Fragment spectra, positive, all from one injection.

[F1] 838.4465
(70.0654;100) (C4H8N+)
(71.0688;2)
(86.0965;5) (C5H12N+)
(120.0810;6) (C8H10N+)
(127.0870;6) (C6H11N2O+)
(133.0611;2)
(138.1281;2)
(155.0816;64) (C7H11N2O2+)
(156.0850;4)
(183.1496;52) (C10H19N2O+)
(184.1531;5)
(213.0879;2)
(217.1338;18) (C13H17N2O+)
(230.1135;29) (C9H16N3O4+)
(240.1700;8)
(245.1283;7) (C14H17N2O2+)
(252.1344;17) (C12H18N3O3+)
(284.1244;15) (C12H18N3O5+)
(337.2234;32)
(338.2270;4)
(365.2178;8)
-> [M+H]+ of C41H59N9O10; a weak lead is CCC(C)C(NC(=O)C1CCCN1C(=O)CNC(=O)C1CCCN1C(=O)C(Cc1ccccc1)NC(=O)C1CCCN1)C(=O)N1CCCC1C(=O)NC(CC(N)=O)C(=O)O or something close to it. Likely class: Peptidomimetics. It comes off at 268 s.
Chance of each structure for C41H59N9O10 [M+H]+: CCC(C)C(NC(=O)C1CCCN1C(=O)CNC(=O)C1CCCN1C(=O)C(Cc1ccccc1)NC(=O)C1CCCN1)C(=O)N1CCCC1C(=O)NC(CC(N)=O)C(=O)O (0.42); CC(C)CC(NC(=O)C1CCCN1C(=O)CNC(=O)C1CCCN1C(=O)C(Cc1ccccc1)NC(=O)C1CCCN1)C(=O)N1CCCC1C(=O)NC(CC(N)=O)C(=O)O (in silico) (0.03); not listed (0.55)

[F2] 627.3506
(70.0655;99) (C4H8N+)
(71.0688;3)
(86.0965;5) (C5H12N+)
(120.0811;8) (C8H10N+)
(127.0870;19) (C6H11N2O+)
(155.0817;37) (C7H11N2O2+)
(183.1498;7) (C10H19N2O+)
(217.1336;22) (C13H17N2O+)
(229.1548;100) (C11H21N2O3+)
(230.1586;10)
(240.1707;3)
(245.1285;12) (C14H17N2O2+)
(246.1321;2)
(252.1343;4)
(270.1447;3)
(286.1762;22) (C13H24N3O4+)
(287.1799;3)
(302.1500;3)
(337.2232;3)
(383.2291;58) (C18H31N4O5+)
(384.2325;11)
(399.2028;3)
-> [M+H]+ of C32H46N6O7; probably Isoleucine, L-prolyl-phenylalanyl-prolylglycyl-prolyl-, CCC(C)C(NC(=O)C1CCCN1C(=O)CNC(=O)C1CCCN1C(=O)C(Cc1ccccc1)NC(=O)C1CCCN1)C(=O)O or a near isomer. It comes off at 270 s.
Chance of each structure for C32H46N6O7 [M+H]+: Isoleucine, L-prolyl-phenylalanyl-prolylglycyl-prolyl-, CCC(C)C(NC(=O)C1CCCN1C(=O)CNC(=O)C1CCCN1C(=O)C(Cc1ccccc1)NC(=O)C1CCCN1)C(=O)O (0.74); not listed (0.26)

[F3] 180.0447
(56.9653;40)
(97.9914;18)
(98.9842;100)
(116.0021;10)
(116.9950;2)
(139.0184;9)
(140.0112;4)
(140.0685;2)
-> Probably not a sample metabolite as such: calcium adduct ion, CaC6H10N3O+. It comes off at 286 s.

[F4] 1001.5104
(70.0654;100) (C4H8N+)
(86.0967;4)
(115.0866;3)
(120.0809;23) (C8H10N+)
(127.0868;6) (C6H11N2O+)
(136.0761;28) (C8H10NO+)
(155.0818;49) (C7H11N2O2+)
(156.0854;4)
(183.1498;40) (C10H19N2O+)
(211.1445;4)
(213.0872;4)
(217.1333;17) (C13H17N2O+)
(229.1548;5) (C11H21N2O3+)
(230.1136;20) (C9H16N3O4+)
(233.1285;13) (C13H17N2O2+)
(245.1290;3)
(252.1344;16) (C12H18N3O3+)
(261.1234;12) (C14H17N2O3+)
(337.2240;18) (C17H29N4O3+)
(344.8232;3)
(365.2183;5)
(482.4305;3)
-> [M+H]+ of C50H68N10O12; a weak lead is CCC(C)C(NC(=O)C1CCCN1C(=O)CNC(=O)C1CCCN1C(=O)C(Cc1ccccc1)NC(=O)C1CCCN1C(=O)C(N)Cc1ccc(O)cc1)C(=O)N1CCCC1C(=O)NC(CC(N)=O)C(=O)O or something close to it. It comes off at 281 s.
Chance of each structure for C50H68N10O12 [M+H]+: CCC(C)C(NC(=O)C1CCCN1C(=O)CNC(=O)C1CCCN1C(=O)C(Cc1ccccc1)NC(=O)C1CCCN1C(=O)C(N)Cc1ccc(O)cc1)C(=O)N1CCCC1C(=O)NC(CC(N)=O)C(=O)O (0.41); not listed (0.59)

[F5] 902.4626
(70.0654;78) (C4H8N+)
(81.0029;3)
(86.0966;12) (C5H12N+)
(120.0811;51) (C8H10N+)
(167.0817;16) (C8H11N2O2+)
(183.1498;4)
(184.1089;7) (C8H14N3O2+)
(195.0770;16) (C9H11N2O3+)
(212.1033;43) (C9H14N3O3+)
(229.1548;100) (C11H21N2O3+)
(230.1580;11)
(270.2749;3)
(332.1252;4)
(345.7059;3)
(350.1347;16) (C16H20N3O6+)
(440.2513;20)
(569.9628;3)
(679.9126;3)
(786.8116;4)
(826.4136;3)
-> [M+H]+ of C42H63N9O13; a weak lead is CCC(C)C(NC(=O)C1CCCN1C(=O)C(CC(N)=O)NC(=O)C1CCCN1C(=O)C(NC(=O)C(CC(=O)O)NC(=O)C(CO)NC(=O)C(N)Cc1ccccc1)C(C)CC)C(=O)O or something close to it. It comes off at 274 s.
Chance of each structure for C42H63N9O13 [M+H]+: CCC(C)C(NC(=O)C1CCCN1C(=O)C(CC(N)=O)NC(=O)C1CCCN1C(=O)C(NC(=O)C(CC(=O)O)NC(=O)C(CO)NC(=O)C(N)Cc1ccccc1)C(C)CC)C(=O)O (0.28); CCC(C)C(NC(=O)C(CC(=O)O)NC(=O)C(CO)NC(=O)C(N)Cc1ccccc1)C(=O)N1CCCC1C(=O)NC(CC(N)=O)C(=O)N1CCCC1C(=O)NC(CC(C)C)C(=O)O (in silico) (0.03); not listed (0.69)

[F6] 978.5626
(58.0618;7)
(70.0654;100) (C4H8N+)
(86.0966;19) (C5H12N+)
(101.0973;7)
(104.0924;9)
(115.0868;11) (C5H11N2O+)
(129.9160;7)
(133.8335;8)
(136.1500;8)
(152.1517;10)
(172.1387;8)
(173.1293;8) (C8H17N2O2+)
(180.1214;8)
(226.1190;33) (C10H16N3O3+)
(229.1550;59) (C11H21N2O3+)
(326.2073;77) (C16H28N3O4+)
(340.1613;17)
(667.6870;8)
(746.4880;8)
(897.9559;9)
-> Ion formula probably C45H76N11O13+. It comes off at 282 s.

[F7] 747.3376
(70.0654;100) (C4H8N+)
(71.0688;3)
(84.0809;11) (C5H10N+)
(111.0370;2)
(129.1025;17) (C6H13N2O+)
(130.0868;3)
(147.1131;11) (C6H15N2O2+)
(217.9936;2)
(226.1553;4)
(232.0639;9) (C9H14NO4S+)
(244.1655;20) (C11H22N3O3+)
(357.1110;3)
(373.1709;2)
(388.8699;2)
(467.1770;3)
(557.7487;2)
(644.5513;2)
-> Ion formula probably C35H51N6O10S+. It comes off at 278 s.

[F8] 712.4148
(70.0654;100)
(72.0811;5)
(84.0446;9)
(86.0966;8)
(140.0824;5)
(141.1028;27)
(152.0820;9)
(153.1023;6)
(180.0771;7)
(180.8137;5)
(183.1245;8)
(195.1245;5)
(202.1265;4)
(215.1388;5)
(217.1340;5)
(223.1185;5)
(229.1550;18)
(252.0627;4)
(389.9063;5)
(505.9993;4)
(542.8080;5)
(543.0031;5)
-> Low-mass fragments fit 153.1023 C8H13N2O+, 152.0820 C7H10N3O+, 141.1028 C7H13N2O+, 86.0966 C5H12N+, 84.0446 C4H6NO+, 72.0811 C4H10N+, 70.0654 C4H8N+. No confident formula. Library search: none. It comes off at 266 s.

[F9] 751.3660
(70.0654;100) (C4H8N+)
(71.0688;4)
(72.0811;23) (C4H10N+)
(98.0601;3)
(120.0811;7) (C8H10N+)
(136.0761;25) (C8H10NO+)
(166.0865;12) (C9H12NO2+)
(169.1337;25) (C9H17N2O+)
(170.1373;2)
(181.0975;6) (C9H13N2O2+)
(197.1291;16) (C10H17N2O2+)
(209.0926;6) (C10H13N2O3+)
(233.1285;13) (C13H17N2O2+)
(261.1237;14) (C14H17N2O3+)
(263.1391;28) (C14H19N2O3+)
(326.1714;7) (C15H24N3O5+)
(342.1818;4)
(360.1913;3)
(489.2348;5) (C24H33N4O7+)
-> [M+H]+ of C38H50N6O10; a weak lead is CC(C)C(NC(=O)C1CCCN1C(=O)C(N)Cc1ccc(O)cc1)C(=O)NC(CCC(=O)O)C(=O)N1CCCC1C(=O)NC(Cc1ccccc1)C(=O)O or something close to it. Likely class: Carboxylic acids and derivatives. It comes off at 270 s.
Chance of each structure for C38H50N6O10 [M+H]+: CC(C)C(NC(=O)C1CCCN1C(=O)C(N)Cc1ccc(O)cc1)C(=O)NC(CCC(=O)O)C(=O)N1CCCC1C(=O)NC(Cc1ccccc1)C(=O)O (0.63); not listed (0.37)

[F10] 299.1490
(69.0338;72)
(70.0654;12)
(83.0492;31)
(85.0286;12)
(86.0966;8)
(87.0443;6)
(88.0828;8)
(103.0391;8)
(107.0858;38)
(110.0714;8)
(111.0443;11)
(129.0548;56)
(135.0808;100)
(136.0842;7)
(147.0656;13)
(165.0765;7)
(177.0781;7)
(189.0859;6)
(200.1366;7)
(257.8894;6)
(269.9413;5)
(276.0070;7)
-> Low-mass fragments fit 165.0765 C6H13O5+, 147.0656 C6H11O4+, 135.0808 C9H11O+, 129.0548 C6H9O3+, 111.0443 C6H7O2+, 110.0714 C5H8N3+, 107.0858 C8H11+, 103.0391 C4H7O3+, 87.0443 C4H7O2+, 86.0966 C5H12N+, 85.0286 C4H5O2+, 83.0492 C5H7O+, 70.0654 C4H8N+, 69.0338 C4H5O+. No confident formula. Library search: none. It comes off at 269 s.

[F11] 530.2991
(50.0100;3)
(56.9190;3)
(70.0654;100) (C4H8N+)
(71.0688;3)
(86.0966;25) (C5H12N+)
(88.9065;3)
(116.0708;6) (C5H10NO2+)
(120.0807;20) (C8H10N+)
(127.0871;12) (C6H11N2O+)
(155.0817;19) (C7H11N2O2+)
(194.9750;3)
(217.1340;16) (C13H17N2O+)
(229.1546;27) (C11H21N2O3+)
(230.1582;3)
(239.9794;3)
(249.2987;3)
(263.1390;5) (C14H19N2O3+)
(286.1759;5) (C13H24N3O4+)
(329.6627;3)
(390.8514;3)
(516.2342;3)
(530.3005;4) (C27H40N5O6+ (precursor))
-> [M+H]+ of C27H39N5O6; a weak lead is CCC(C)C(NC(=O)C1CCCN1C(=O)CNC(=O)C1CCCN1C(=O)C(N)Cc1ccccc1)C(=O)O or something close to it. It comes off at 274 s.
Chance of each structure for C27H39N5O6 [M+H]+: CCC(C)C(NC(=O)C1CCCN1C(=O)CNC(=O)C1CCCN1C(=O)C(N)Cc1ccccc1)C(=O)O (0.40); CC(C)CC(NC(=O)C1CCCN1C(=O)CNC(=O)C1CCCN1C(=O)C(N)Cc1ccccc1)C(=O)O (in silico) (0.04); not listed (0.56)

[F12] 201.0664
(69.0701;3)
(72.0811;6)
(83.0605;4)
(86.0966;5)
(155.0606;21) (C10H7N2+ (loss of CH2O2))
(156.1021;5)
(159.0547;15) (C9H7N2O+ (loss of C2H2O))
(183.0557;20) (C11H7N2O+ (loss of H2O))
(201.0665;100) (C11H9N2O2+ (precursor))
-> Ion formula probably C11H9N2O2+. It comes off at 272 s.
Chance of each structure for C11H8N2O2 [M+H]+: 6-hydroxy-2,9-dihydropyrido[3,4-b]indol-1-one, O=c1[nH]ccc2c1[nH]c1ccc(O)cc12 (0.05); bisdemethylaaptamine, Oc1cc2ccnc3c2c(c1O)NC=C3 (0.05); not listed (0.90)

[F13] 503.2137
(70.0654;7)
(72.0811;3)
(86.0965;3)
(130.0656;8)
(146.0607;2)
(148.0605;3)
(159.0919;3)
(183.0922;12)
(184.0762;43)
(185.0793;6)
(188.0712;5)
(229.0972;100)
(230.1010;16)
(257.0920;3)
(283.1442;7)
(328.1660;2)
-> Low-mass fragments fit 130.0656 C9H8N+, 70.0654 C4H8N+. Tentative formulas, best first: C24H31N4O8+ (98% of fragment height). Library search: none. It comes off at 287 s.

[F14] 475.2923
(59.9331;5)
(69.0502;5)
(70.0655;100) (C4H8N+)
(72.0810;11) (C4H10N+)
(86.0965;44) (C5H12N+)
(116.0708;13) (C5H10NO2+)
(120.0812;21) (C8H10N+)
(169.1337;14) (C9H17N2O+)
(197.1289;11) (C10H17N2O2+)
(217.1346;6) (C13H17N2O+)
(229.1545;12) (C11H21N2O3+)
(255.7753;5)
(263.1391;10) (C14H19N2O3+)
(320.7360;6)
(369.2393;6) (C19H33N2O5+ (loss of C6H6N2))
(386.3180;6)
(392.3951;5)
-> Likely formula C25H38N4O5 ([M+H]+, ion C25H39N4O5+). A better scan would help confirm this. It comes off at 283 s.
Chance of each structure for C25H38N4O5 [M+H]+: CC(C)CC(NC(=O)C1CCCN1C(=O)C(N)C(C)C)C(=O)NC(Cc1ccccc1)C(=O)O (in silico) (0.07); CCC(C)C(NC(=O)C1CCCN1C(=O)C(N)C(C)C)C(=O)NC(Cc1ccccc1)C(=O)O (in silico) (0.03); not listed (0.90)

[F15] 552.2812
(69.0045;3)
(70.0654;50) (C4H8N+)
(86.0966;14) (C5H12N+)
(96.0245;3)
(102.0551;3)
(111.8907;3)
(116.0708;13) (C5H10NO2+)
(155.0817;4) (C7H11N2O2+)
(195.0753;5)
(229.1545;7) (C11H21N2O3+)
(266.1712;4) (C10H24N3O5+)
(296.1371;29) (C15H19N3NaO2+)
(324.1319;5) (C16H19N3NaO3+)
(326.2075;6) (C16H28N3O4+)
(342.1428;36) (C16H21N3NaO4+)
(343.1449;4)
(436.6624;4)
(438.2127;4) (C21H29N5NaO4+ (loss of C6H10O2))
(439.1952;84) (C21H28N4NaO5+ (loss of C6H11NO))
(440.1990;31)
(509.1500;3)
(552.2816;100) (C27H39N5NaO6+ (precursor))
-> [M+Na]+ of C27H39N5O6; a weak lead is CCC(C)C(NC(=O)C1CCCN1C(=O)C(Cc1ccccc1)NC(=O)C1CCCN1C(=O)CN)C(=O)O or something close to it. It comes off at 281 s.
Chance of each structure for C27H39N5O6 [M+Na]+: CC(C)CC(NC(=O)C1CCCN1C(=O)C(Cc1ccccc1)NC(=O)C1CCCN1C(=O)CN)C(=O)O (0.06); CCC(C)C(NC(=O)C1CCCN1C(=O)C(Cc1ccccc1)NC(=O)C1CCCN1C(=O)CN)C(=O)O (0.06); CCC(C)C(NC(=O)C1CCCN1C(=O)C(Cc1ccccc1)NC(=O)CNC(=O)C1CCCN1)C(=O)O (in silico) (0.05); not listed (0.83)

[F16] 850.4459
(70.0655;44) (C4H8N+)
(84.0809;15) (C5H10N+)
(128.9727;2)
(132.0811;65) (C9H10N+)
(133.0844;4)
(167.0817;17) (C8H11N2O2+)
(183.1497;8) (C10H19N2O+)
(201.1391;100) (C13H17N2+)
(202.1426;11)
(213.0874;4)
(217.1340;4) (C13H17N2O+)
(229.1335;42) (C14H17N2O+)
(230.1137;29) (C9H16N3O4+)
(230.1374;4)
(257.1284;59) (C15H17N2O2+)
(258.1316;12)
(264.1342;4) (C13H18N3O3+)
(314.1505;3)
(349.2235;3)
(411.2028;9)
(757.7289;3)
(809.2171;3)
-> Ion formula probably C42H60N9O10+. It comes off at 271 s.

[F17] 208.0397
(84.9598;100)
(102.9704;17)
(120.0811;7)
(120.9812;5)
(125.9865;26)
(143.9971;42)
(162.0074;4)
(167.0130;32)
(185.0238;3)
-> Probably not a sample metabolite as such: calcium adduct ion, CaC7H10N3O2+. It comes off at 273 s.

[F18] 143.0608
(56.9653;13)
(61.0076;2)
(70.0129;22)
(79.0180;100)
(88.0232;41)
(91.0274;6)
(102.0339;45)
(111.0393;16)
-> Low-mass fragments fit 102.0339 C7H4N+. No confident formula. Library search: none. It comes off at 270 s.

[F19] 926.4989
(70.0654;100) (C4H8N+)
(72.0811;16) (C4H10N+)
(86.0965;3)
(98.0601;7) (C5H8NO+)
(98.9040;4)
(120.0811;19) (C8H10N+)
(126.0553;5) (C6H8NO2+)
(157.0111;4)
(169.1336;25) (C9H17N2O+)
(197.1294;14) (C10H17N2O2+)
(198.0219;4)
(206.9057;4)
(209.0928;4) (C10H13N2O3+)
(217.1338;15) (C13H17N2O+)
(245.1289;14) (C14H17N2O2+)
(315.6561;4)
(342.1815;5) (C19H24N3O3+)
(386.2471;4) (C11H32N9O6+)
(696.6612;4)
(730.9083;5)
(757.0139;4)
(922.1055;4)
-> [M+H]+ of C45H67N9O12; a weak lead is CCC(C)C(NC(=O)C(Cc1ccccc1)NC(=O)C1CCCN1C(=O)C1CCCN1C(=O)C(N)C(C)C)C(=O)NC(CCC(N)=O)C(=O)N1CCCC1C(=O)NC(CCC(=O)O)C(=O)O or something close to it. It comes off at 275 s.
Chance of each structure for C45H67N9O12 [M+H]+: CCC(C)C(NC(=O)C(Cc1ccccc1)NC(=O)C1CCCN1C(=O)C1CCCN1C(=O)C(N)C(C)C)C(=O)NC(CCC(N)=O)C(=O)N1CCCC1C(=O)NC(CCC(=O)O)C(=O)O (0.15); CC(C)CC(NC(=O)C(Cc1ccccc1)NC(=O)C1CCCN1C(=O)C1CCCN1C(=O)C(N)C(C)C)C(=O)NC(CCC(N)=O)C(=O)N1CCCC1C(=O)NC(CCC(=O)O)C(=O)O (in silico) (0.04); not listed (0.81)

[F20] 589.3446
(70.0654;67) (C4H8N+)
(72.0811;21) (C4H10N+)
(75.9156;3)
(86.0965;15) (C5H12N+)
(110.0539;3)
(114.0917;16) (C6H12NO+)
(116.0711;3)
(127.8736;3)
(128.1071;4) (C7H14NO+)
(171.9308;3)
(185.1655;5) (C10H21N2O+)
(198.1124;4)
(215.1392;100) (C10H19N2O3+)
(216.1422;13)
(227.1756;15) (C12H23N2O2+)
(234.1336;5) (C10H20NO5+)
(238.1192;3)
(255.1706;5) (C13H23N2O3+)
(282.2329;4)
(305.9661;4)
(313.2581;3)
(557.5279;3)
-> Likely formula C27H48N4O10 ([M+H]+, ion C27H49N4O10+). It comes off at 287 s.

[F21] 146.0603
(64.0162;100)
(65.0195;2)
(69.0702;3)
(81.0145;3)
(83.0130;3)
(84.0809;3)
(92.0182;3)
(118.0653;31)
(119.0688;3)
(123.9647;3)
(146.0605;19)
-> The ion is C9H8NO+. A better scan would help confirm this. Much of the strong signal is not assigned to this ion. It comes off at 276 s.

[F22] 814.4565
(70.0654;34) (C4H8N+)
(72.0810;7) (C4H10N+)
(86.0965;2)
(114.0917;6) (C6H12NO+)
(130.0504;4) (C5H8NO3+)
(147.0767;28) (C5H11N2O3+)
(169.1337;13) (C9H17N2O+)
(197.1296;4)
(227.1027;6) (C10H15N2O4+)
(227.1756;8) (C12H23N2O2+)
(244.1292;100) (C10H18N3O4+)
(245.1332;10)
(255.1703;5) (C13H23N2O3+)
(311.1970;7) (C16H27N2O4+)
(440.2507;6)
-> Ion formula probably C37H64N7O13+. It comes off at 273 s.

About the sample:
Species: Staphylococcus aureus
Instrument: Q Exactive
Preparation in this study: Culture supernatant sampled every 30 min; reverse-phase C18 LC-MS/MS on a Q Exactive, electrospray positive mode.
Sample: method: C18 reverse phase, positive ESI, Q Exactive; medium: RPMI + 10% LB; time: 90 min; material: culture supernatant; strain: USA300
Dataset: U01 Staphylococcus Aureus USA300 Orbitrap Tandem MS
Tags: RPMI, CA-MHB, Exometabolomics
MassIVE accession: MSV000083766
